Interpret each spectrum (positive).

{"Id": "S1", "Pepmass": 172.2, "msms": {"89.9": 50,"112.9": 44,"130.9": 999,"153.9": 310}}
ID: Best ion formula, uncertain: C10H22NO+. The spectrum may be mixed. It comes off at 1693 s. Energy setting: 35.

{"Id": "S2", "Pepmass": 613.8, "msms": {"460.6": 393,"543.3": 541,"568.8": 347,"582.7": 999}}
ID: Reads as inorganic or metal-containing ion. The spectrum may be mixed. It comes off at 1701 s. Energy setting: 35.

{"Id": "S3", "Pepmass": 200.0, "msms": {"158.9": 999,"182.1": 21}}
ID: Reads as inorganic or metal-containing ion. It comes off at 1706 s. Energy setting: 35.

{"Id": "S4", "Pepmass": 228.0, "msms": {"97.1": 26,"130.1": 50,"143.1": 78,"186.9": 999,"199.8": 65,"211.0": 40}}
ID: Reads as inorganic or metal-containing ion. It comes off at 1712 s. Energy setting: 35.

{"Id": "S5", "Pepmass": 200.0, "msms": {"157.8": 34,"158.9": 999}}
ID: Reads as inorganic or metal-containing ion. It comes off at 1732 s. Energy setting: 35.

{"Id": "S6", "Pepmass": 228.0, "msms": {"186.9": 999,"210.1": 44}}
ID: Reads as inorganic or metal-containing ion. It comes off at 1740 s. Energy setting: 35.

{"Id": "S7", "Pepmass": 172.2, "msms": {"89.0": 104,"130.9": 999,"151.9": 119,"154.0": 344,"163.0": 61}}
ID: Best ion formula, uncertain: C10H22NO+. The spectrum may be mixed. It comes off at 1747 s. Energy setting: 35.

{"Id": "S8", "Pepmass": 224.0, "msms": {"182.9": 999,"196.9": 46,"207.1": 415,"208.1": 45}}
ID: Reads as inorganic or metal-containing ion. It comes off at 1762 s. Energy setting: 35.

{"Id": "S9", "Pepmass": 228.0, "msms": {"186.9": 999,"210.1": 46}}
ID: Reads as inorganic or metal-containing ion. It comes off at 1766 s. Energy setting: 35.

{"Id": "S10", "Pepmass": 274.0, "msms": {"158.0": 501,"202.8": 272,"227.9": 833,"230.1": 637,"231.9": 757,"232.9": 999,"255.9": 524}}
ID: Reads as inorganic or metal-containing ion. It comes off at 1769 s. Energy setting: 35.

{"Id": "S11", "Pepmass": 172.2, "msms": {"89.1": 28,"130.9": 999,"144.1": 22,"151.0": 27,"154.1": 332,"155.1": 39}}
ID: Best ion formula, uncertain: C10H22NO+. It comes off at 1771 s. Energy setting: 35.

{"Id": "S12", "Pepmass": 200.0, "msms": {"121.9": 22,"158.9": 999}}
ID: Reads as inorganic or metal-containing ion. It comes off at 1784 s. Energy setting: 35.

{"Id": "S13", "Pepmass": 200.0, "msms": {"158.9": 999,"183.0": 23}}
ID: Reads as inorganic or metal-containing ion. It comes off at 1786 s. Energy setting: 35.

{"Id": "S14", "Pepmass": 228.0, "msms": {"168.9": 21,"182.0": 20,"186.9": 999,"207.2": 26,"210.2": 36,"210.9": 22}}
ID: Reads as inorganic or metal-containing ion. It comes off at 1790 s. Energy setting: 35.

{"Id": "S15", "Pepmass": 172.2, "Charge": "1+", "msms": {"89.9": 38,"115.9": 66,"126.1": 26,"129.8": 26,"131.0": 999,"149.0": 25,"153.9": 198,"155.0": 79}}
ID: Best ion formula, uncertain: C10H22NO+. It comes off at 1797 s. Energy setting: 35.

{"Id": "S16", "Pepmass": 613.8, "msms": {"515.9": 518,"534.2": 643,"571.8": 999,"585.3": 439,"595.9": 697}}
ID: Reads as inorganic or metal-containing ion. It comes off at 1797 s. Energy setting: 35.

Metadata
Acquired on: LTQ-FT (Thermo Fisher Scientific)
Run details: blank or medium control
Title: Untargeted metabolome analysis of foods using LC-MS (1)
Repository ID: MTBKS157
